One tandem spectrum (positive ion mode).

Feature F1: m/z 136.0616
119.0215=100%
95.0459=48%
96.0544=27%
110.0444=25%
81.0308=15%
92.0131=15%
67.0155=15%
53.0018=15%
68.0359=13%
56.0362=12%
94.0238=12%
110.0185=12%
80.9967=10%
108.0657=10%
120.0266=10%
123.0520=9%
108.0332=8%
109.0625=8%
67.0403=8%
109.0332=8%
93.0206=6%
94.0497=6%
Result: Best ion formula, uncertain: C5H6N5+. A better scan would help confirm this. RT = 0.4 min

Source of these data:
Sample origin: Antarctic bacteria
Mass spectrometer: Agilent QTOF
Study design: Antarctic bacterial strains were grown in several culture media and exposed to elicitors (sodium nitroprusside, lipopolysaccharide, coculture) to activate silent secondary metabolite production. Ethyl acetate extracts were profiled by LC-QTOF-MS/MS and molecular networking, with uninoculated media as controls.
Medium: IMA
Treatment: sodium nitroprusside (SNP)
Project: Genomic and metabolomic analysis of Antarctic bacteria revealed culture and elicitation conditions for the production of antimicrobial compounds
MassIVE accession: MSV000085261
